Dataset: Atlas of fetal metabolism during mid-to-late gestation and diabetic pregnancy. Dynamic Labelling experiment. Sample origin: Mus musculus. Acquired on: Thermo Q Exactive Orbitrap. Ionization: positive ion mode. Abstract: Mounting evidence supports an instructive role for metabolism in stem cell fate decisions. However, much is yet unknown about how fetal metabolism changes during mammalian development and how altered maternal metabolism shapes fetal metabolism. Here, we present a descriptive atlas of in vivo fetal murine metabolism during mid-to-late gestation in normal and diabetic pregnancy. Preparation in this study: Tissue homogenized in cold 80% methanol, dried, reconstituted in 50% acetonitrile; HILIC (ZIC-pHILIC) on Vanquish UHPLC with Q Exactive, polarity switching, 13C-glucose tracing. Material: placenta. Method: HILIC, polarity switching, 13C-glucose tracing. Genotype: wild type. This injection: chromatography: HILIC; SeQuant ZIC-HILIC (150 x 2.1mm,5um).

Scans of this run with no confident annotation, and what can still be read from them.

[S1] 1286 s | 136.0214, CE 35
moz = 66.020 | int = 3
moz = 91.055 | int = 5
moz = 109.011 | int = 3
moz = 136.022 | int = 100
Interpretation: Best ion formula, uncertain: C7H6NS+.

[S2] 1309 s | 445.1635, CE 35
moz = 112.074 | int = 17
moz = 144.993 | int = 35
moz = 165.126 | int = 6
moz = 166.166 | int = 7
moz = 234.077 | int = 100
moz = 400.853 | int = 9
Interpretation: Best ion formula, uncertain: C14H34N2NaO8S2+.
Annotated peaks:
112.074: C4H11NNaO+

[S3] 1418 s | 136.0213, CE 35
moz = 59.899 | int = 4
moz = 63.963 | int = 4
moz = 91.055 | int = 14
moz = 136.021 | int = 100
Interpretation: Best ion formula, uncertain: C7H6NS+. The spectrum may be mixed.

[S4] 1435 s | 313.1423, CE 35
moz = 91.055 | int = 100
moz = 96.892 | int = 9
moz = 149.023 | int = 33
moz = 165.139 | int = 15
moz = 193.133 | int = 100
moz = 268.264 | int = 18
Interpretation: The ion is C19H21O4+. Much of the strong signal is not assigned to this ion.

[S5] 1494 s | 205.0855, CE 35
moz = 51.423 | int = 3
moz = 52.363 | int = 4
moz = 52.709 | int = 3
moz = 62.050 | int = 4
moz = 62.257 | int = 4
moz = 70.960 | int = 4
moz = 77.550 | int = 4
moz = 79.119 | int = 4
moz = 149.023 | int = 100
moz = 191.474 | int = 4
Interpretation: The ion is C12H13O3+.
Annotated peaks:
149.023: C8H5O3+ (loss of C4H8)
Structure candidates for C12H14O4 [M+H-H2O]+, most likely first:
Monobutyl phthalate, CCCCOC(=O)c1ccccc1C(=O)O 10%
other 90%

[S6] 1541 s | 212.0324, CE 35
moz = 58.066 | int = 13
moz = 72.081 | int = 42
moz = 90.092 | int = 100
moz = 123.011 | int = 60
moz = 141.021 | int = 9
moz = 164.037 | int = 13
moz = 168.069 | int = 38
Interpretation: Fragments with one fitting formula: 72.081 C4H10N+, 58.066 C3H8N+. Formula: undetermined. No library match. The spectrum may be mixed.

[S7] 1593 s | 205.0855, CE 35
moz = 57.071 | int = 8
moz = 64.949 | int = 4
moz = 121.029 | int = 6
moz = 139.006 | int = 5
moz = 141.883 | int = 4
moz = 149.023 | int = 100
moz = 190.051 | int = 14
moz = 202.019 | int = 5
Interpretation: [M+H-H2O]+ of C12H14O4; probably Monobutyl phthalate, CCCCOC(=O)c1ccccc1C(=O)O or a near isomer.
Annotated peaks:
57.071: C4H9+
121.029: C7H5O2+ (loss of C5H8O)
149.023: C8H5O3+ (loss of C4H8)
Structure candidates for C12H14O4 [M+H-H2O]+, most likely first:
Monobutyl phthalate, CCCCOC(=O)c1ccccc1C(=O)O 40%
other 60%

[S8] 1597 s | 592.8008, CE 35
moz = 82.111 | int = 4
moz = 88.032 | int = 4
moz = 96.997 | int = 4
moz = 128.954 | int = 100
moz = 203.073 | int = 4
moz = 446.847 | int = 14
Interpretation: Likely inorganic or metal-containing ion.
